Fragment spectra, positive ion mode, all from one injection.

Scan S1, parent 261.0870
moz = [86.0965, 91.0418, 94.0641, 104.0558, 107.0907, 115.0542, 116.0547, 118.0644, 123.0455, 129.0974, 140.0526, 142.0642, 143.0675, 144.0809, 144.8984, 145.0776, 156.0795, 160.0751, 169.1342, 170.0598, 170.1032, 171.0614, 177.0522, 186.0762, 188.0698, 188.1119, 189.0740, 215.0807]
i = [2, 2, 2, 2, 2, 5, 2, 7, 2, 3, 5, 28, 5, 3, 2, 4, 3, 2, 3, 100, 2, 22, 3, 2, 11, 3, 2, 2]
assignment = ["", "", "", "", "", "C9H7+", "", "C8H8N+", "", "", "", "C10H8N+", "", "", "", "", "", "", "", "C11H8NO+ (loss of C2H5NO3)", "", "", "", "", "C11H10NO2+ (loss of C2H3NO2)", "", "", ""]
-> Tentatively O=C(O)C1Cc2c([nH]c3ccccc23)C(C(=O)O)N1 (C13H12N2O4, [M+H]+). Elutes at 3.9 min.
Possible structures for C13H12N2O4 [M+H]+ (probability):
- O=C(O)C1Cc2c([nH]c3ccccc23)C(C(=O)O)N1 0.56
- none of these 0.44

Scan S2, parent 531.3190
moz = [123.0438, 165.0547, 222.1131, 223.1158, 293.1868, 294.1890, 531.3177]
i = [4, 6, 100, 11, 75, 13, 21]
assignment = ["", "C9H9O3+ (piece *C(=O)CCc1ccc(O)c(O)c1)", "C12H16NO3+ (piece *CCCNC(=O)CCc1ccc(O)c(O)c1)", "", "C16H25N2O3+ (piece *CCCCNCCCNC(=O)CCc1ccc(O)c(O)c1)", "", "precursor"]
-> Likely Kukoamine A, O=C(CCc1ccc(O)c(O)c1)NCCCNCCCCNCCCNC(=O)CCc1ccc(O)c(O)c1 (C28H42N4O6, [M+H]+). Class: Phenols. Elutes at 4.0 min.
Possible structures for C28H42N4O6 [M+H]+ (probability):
- Kukoamine A, O=C(CCc1ccc(O)c(O)c1)NCCCNCCCCNCCCNC(=O)CCc1ccc(O)c(O)c1 0.80
- Kukoamine B, NCCCN(CCCCNCCCNC(=O)CCc1ccc(O)c(O)c1)C(=O)CCc1ccc(O)c(O)c1 0.14
- none of these 0.06

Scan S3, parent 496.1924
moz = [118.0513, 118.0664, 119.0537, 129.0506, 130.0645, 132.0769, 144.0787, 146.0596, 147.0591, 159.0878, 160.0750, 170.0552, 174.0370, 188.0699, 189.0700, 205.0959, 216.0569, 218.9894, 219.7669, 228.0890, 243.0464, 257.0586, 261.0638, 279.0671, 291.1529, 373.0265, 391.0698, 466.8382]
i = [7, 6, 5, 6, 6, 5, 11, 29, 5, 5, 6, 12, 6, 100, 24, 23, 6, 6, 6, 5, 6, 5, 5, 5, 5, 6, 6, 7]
assignment = ["", "", "", "", "C9H8N+", "C4H10N3O2+", "", "C9H8NO+", "", "", "C10H10NO+", "C6H8N3O3+", "", "C11H10NO2+", "C15H9+", "C11H13N2O2+", "", "C5H3N2O8+", "", "", "C5H11N2O9+", "", "", "", "", "", "", ""]
-> Likely formula C22H29N3O10 ([M+H]+, ion C22H30N3O10+). Class: Carboxylic acids and derivatives. Elutes at 2.9 min.

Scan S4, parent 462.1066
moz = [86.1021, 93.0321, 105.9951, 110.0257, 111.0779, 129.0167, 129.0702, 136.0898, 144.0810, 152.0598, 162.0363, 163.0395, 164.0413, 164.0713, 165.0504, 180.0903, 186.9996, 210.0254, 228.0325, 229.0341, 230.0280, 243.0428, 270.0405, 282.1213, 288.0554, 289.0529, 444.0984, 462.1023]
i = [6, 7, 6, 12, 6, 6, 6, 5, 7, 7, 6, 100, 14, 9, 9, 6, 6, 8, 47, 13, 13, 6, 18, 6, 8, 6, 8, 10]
assignment = ["", "", "C2H4NO2S+", "", "", "", "C10H9+", "", "C10H10N+", "", "C9H8NS+", "C9H7O3+", "", "C9H10NO2+", "", "", "", "C5H8NO8+", "C9H10NO4S+", "", "C12H8NO2S+", "", "", "", "C7H14NO11+", "C15H13O4S+", "C18H22NO10S+ (loss of H2O)", "precursor"]
-> Likely formula C18H23NO11S ([M+H]+, ion C18H24NO11S+). A better scan would help confirm this. Elutes at 3.8 min.

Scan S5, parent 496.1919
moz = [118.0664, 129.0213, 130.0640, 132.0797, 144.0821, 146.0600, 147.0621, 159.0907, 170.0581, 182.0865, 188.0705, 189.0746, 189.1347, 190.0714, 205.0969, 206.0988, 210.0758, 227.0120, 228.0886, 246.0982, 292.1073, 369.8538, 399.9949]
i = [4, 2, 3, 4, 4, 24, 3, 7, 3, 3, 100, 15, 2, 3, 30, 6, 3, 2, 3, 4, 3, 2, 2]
assignment = ["", "", "", "", "", "C9H8NO+", "", "C10H11N2+", "", "", "C11H10NO2+", "", "", "", "C11H13N2O2+", "", "", "", "", "", "", "", ""]
-> Likely formula C22H29N3O10 ([M+H]+, ion C22H30N3O10+). Class: Carboxylic acids and derivatives. Elutes at 3.0 min.

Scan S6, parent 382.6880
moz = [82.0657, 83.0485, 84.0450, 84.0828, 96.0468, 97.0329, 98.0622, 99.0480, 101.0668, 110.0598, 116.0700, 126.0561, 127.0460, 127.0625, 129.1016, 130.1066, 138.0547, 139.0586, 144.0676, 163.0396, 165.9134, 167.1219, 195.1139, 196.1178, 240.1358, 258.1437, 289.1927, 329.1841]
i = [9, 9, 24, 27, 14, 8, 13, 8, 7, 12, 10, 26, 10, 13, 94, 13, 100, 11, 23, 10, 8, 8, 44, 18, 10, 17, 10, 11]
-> Fragments with one fitting formula: 116.0700 C5H10NO2+, 84.0450 C4H6NO+, 82.0657 C5H8N+. Often a marker: 84.0450 (glutamate or glutamine fragment); isomers are possible. No confident formula. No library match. Elutes at 3.4 min.

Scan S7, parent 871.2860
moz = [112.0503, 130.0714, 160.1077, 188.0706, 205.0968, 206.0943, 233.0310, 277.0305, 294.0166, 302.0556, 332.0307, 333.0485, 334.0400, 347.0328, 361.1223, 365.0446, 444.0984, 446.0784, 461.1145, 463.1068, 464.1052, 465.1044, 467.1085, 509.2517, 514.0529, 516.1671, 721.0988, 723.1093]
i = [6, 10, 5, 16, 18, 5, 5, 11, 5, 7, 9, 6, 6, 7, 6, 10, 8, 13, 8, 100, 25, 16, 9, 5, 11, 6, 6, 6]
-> Fragments with one fitting formula: 160.1077 C6H14N3O2+, 112.0503 C4H6N3O+. No confident formula. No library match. Elutes at 2.6 min.

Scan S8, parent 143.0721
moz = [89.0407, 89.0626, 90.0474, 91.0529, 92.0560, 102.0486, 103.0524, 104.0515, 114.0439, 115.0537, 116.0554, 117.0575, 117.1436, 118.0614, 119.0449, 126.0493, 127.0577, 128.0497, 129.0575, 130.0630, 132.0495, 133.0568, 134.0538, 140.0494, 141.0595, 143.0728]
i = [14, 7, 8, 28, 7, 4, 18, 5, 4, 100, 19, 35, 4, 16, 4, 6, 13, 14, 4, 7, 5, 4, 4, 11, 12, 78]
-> Losses from the precursor: 3 H2O to 89.0407. Fragments with one fitting formula: 128.0497 C9H6N+, 115.0537 C9H7+. No confident formula. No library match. Elutes at 2.6 min.

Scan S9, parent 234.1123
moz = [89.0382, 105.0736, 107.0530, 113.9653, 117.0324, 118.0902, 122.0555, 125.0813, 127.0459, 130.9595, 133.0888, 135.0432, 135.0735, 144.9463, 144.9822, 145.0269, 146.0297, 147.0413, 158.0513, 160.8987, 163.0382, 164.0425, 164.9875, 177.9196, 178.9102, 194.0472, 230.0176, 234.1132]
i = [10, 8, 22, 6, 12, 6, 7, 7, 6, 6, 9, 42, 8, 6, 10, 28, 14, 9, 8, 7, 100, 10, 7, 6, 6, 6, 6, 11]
assignment = ["C7H5+", "", "", "", "", "", "", "", "", "", "", "C8H7O2+ (loss of C5H9NO)", "", "", "", "", "", "", "", "", "C9H7O3+ (loss of C4H9N)", "", "", "", "", "", "", "precursor"]
-> Ion formula C13H16NO3+; adduct and structure open. A better scan would help confirm this. Elutes at 3.4 min.

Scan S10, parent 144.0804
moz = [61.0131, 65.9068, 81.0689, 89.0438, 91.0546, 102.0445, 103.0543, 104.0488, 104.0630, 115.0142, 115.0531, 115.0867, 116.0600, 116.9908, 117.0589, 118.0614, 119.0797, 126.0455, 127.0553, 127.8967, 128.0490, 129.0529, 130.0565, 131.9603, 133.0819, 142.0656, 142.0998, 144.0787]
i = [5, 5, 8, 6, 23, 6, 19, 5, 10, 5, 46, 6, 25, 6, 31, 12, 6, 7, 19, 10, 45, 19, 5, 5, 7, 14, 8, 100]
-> Fragments with one fitting formula: 142.0656 C10H8N+, 128.0490 C9H6N+, 104.0488 C7H6N+, 103.0543 C8H7+, 91.0546 C7H7+. Often a marker: 91.0546 (benzyl or tropylium); isomers are possible. No confident formula. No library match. Elutes at 3.8 min.

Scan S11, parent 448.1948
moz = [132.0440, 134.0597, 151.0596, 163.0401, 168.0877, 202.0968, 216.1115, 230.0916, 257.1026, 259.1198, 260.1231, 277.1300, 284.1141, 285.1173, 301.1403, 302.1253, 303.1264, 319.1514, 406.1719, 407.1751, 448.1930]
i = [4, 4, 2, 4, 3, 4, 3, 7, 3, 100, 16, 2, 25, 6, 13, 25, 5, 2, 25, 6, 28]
assignment = ["C8H6NO+", "C8H8NO+", "", "", "", "", "", "C12H12N3O2+", "", "C13H15N4O2+", "", "", "", "", "", "C14H16N5O3+", "", "", "C18H24N5O6+ (loss of CH2N2)", "", "precursor"]
-> Tentatively NC1=NC2NCC(CNc3ccc(C(=O)NC(CCC(=O)O)C(=O)O)cc3)NC2C(=O)N1 (C19H25N7O6, [M+H]+). Class: Carboxylic acids and derivatives. Elutes at 4.1 min.
Possible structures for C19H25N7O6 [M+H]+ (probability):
- NC1=NC2NCC(CNc3ccc(C(=O)NC(CCC(=O)O)C(=O)O)cc3)NC2C(=O)N1 0.58
- none of these 0.42

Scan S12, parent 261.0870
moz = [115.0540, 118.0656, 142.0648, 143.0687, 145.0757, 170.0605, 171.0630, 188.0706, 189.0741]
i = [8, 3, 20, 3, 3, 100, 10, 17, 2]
assignment = ["C9H7+", "", "C10H8N+", "", "", "C11H8NO+ (loss of C2H5NO3)", "", "C11H10NO2+ (loss of C2H3NO2)", ""]
-> Tentatively O=C(O)C1Cc2c([nH]c3ccccc23)C(C(=O)O)N1 (C13H12N2O4, [M+H]+). Elutes at 4.1 min.
Possible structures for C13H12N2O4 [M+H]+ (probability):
- O=C(O)C1Cc2c([nH]c3ccccc23)C(C(=O)O)N1 0.59
- none of these 0.41

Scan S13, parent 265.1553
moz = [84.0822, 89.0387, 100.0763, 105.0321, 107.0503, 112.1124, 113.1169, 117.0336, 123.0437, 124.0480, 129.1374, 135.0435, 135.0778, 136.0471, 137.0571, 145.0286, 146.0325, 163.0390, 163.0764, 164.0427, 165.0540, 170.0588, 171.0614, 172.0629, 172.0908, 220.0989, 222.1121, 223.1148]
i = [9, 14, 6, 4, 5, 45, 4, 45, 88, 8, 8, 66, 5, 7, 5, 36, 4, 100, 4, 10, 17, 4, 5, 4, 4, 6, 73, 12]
assignment = ["", "C7H5+", "C5H10NO+", "", "", "C7H14N+", "", "C8H5O+", "C7H7O2+", "", "", "C8H7O2+", "", "", "", "C9H5O2+", "", "C9H7O3+", "", "", "C9H9O3+", "", "", "", "", "", "C12H16NO3+ (loss of C2H5N)", ""]
-> Likely formula C14H20N2O3 ([M+H]+, ion C14H21N2O3+). Elutes at 4.0 min.
Possible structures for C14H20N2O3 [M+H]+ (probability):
- N-(5-aminopentyl)-3-(3,4-dihydroxyphenyl)prop-2-enamide, NCCCCCNC(=O)C=Cc1ccc(O)c(O)c1 (in silico) 0.15
- none of these 0.85

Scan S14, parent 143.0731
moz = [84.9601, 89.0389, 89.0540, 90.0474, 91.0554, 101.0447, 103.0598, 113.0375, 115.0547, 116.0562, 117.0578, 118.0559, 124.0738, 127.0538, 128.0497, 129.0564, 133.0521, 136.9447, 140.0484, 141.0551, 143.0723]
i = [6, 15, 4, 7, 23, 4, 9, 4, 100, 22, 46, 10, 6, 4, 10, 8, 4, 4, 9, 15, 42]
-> Fragments with one fitting formula: 128.0497 C9H6N+, 115.0547 C9H7+, 89.0389 C7H5+. No confident formula. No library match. Elutes at 2.6 min.

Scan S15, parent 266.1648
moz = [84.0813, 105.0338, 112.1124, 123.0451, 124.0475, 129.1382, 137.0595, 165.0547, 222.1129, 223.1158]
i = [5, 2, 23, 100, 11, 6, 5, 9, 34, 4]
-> Fragments with one fitting formula: 129.1382 C7H17N2+, 112.1124 C7H14N+, 84.0813 C5H10N+. No confident formula. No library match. Elutes at 4.0 min.

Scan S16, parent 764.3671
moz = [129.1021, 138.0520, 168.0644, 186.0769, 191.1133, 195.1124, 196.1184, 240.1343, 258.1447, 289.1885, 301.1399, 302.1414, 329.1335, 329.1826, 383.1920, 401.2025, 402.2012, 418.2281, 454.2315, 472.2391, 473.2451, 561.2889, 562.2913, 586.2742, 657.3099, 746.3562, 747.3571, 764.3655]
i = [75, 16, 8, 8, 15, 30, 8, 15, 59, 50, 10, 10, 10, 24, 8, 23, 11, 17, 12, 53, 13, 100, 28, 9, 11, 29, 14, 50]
assignment = ["C6H13N2O+", "", "", "", "C6H15N4O3+", "C10H15N2O2+", "", "C11H18N3O3+", "", "", "", "", "", "C14H25N4O5+", "", "", "", "", "C20H32N5O7+", "", "", "C23H41N6O10+", "", "", "C28H45N6O12+", "C31H52N7O14+ (loss of H2O)", "", "precursor"]
-> [M+H]+ of C31H53N7O15; a weak lead is CC(=O)NC1C(O)OC(CO)C(O)C1OC(C)C(=O)NC(C)C(=O)NC(CCC(=O)NC(CCCCN)C(=O)NC(C)C(=O)NC(C)C(=O)O)C(=O)O or something close to it. Elutes at 3.4 min.
Possible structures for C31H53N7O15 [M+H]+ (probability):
- CC(=O)NC1C(O)OC(CO)C(O)C1OC(C)C(=O)NC(C)C(=O)NC(CCC(=O)NC(CCCCN)C(=O)NC(C)C(=O)NC(C)C(=O)O)C(=O)O 0.60
- none of these 0.40

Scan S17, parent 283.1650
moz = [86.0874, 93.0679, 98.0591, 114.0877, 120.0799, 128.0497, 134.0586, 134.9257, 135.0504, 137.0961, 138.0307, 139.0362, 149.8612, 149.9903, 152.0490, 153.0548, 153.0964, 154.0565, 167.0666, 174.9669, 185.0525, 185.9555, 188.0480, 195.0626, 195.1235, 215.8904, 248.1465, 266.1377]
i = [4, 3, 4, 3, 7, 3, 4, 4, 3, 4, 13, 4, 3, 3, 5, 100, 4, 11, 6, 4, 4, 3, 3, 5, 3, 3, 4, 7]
assignment = ["", "", "", "", "C8H10N+", "", "", "", "", "", "C7H6O3+•", "", "", "", "C11H6N+", "C8H9O3+", "", "", "", "", "", "", "", "", "", "", "", "C14H20NO4+ (loss of NH3)"]
-> Likely formula C14H22N2O4 ([M+H]+, ion C14H23N2O4+). Elutes at 3.3 min.

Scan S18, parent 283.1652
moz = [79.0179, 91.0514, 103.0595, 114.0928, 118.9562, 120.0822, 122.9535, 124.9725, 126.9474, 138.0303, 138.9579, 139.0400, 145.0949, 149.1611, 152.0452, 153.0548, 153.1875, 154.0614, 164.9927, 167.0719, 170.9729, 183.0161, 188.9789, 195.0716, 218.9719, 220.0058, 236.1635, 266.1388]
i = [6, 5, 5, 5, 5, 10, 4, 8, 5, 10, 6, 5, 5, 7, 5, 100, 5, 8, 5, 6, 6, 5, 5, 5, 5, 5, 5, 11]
assignment = ["C5H3O+", "", "", "", "", "", "", "", "", "C7H6O3+•", "", "", "", "", "", "C8H9O3+", "", "", "", "", "", "", "", "", "", "", "", "C14H20NO4+ (loss of NH3)"]
-> Likely formula C14H22N2O4 ([M+H]+, ion C14H23N2O4+). Elutes at 3.3 min.

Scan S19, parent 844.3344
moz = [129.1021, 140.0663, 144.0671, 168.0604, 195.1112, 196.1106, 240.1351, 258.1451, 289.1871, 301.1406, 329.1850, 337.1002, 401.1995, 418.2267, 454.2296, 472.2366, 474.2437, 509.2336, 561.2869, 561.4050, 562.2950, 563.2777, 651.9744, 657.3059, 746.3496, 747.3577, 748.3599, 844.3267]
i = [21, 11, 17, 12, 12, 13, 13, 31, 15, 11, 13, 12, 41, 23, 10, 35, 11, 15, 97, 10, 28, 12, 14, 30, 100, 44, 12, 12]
assignment = ["C6H13N2O+", "", "", "", "", "C7H19NO3P+", "", "", "C12H25N4O4+", "", "", "", "", "", "", "", "", "", "", "", "", "", "", "", "", "", "", "precursor"]
-> Likely CC(=O)NC1C(OP(=O)(O)O)OC(CO)C(O)C1OC(C)C(=O)NC(C)C(=O)NC(CCC(=O)NC(CCCCN)C(=O)NC(C)C(=O)NC(C)C(=O)O)C(=O)O or a close isomer (C31H54N7O18P, [M+H]+). Elutes at 3.2 min.
Possible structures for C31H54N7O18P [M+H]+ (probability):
- CC(=O)NC1C(OP(=O)(O)O)OC(CO)C(O)C1OC(C)C(=O)NC(C)C(=O)NC(CCC(=O)NC(CCCCN)C(=O)NC(C)C(=O)NC(C)C(=O)O)C(=O)O 0.72
- none of these 0.28

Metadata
Species: Solanum tuberosum
Instrument: maXis Impact
Preparation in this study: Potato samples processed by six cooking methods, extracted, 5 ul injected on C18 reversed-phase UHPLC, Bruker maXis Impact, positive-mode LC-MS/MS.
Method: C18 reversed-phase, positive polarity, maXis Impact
Flesh color: Red
Treatment: raw (unprocessed)
Strain: Mountain Rose
Material: potato tuber
Data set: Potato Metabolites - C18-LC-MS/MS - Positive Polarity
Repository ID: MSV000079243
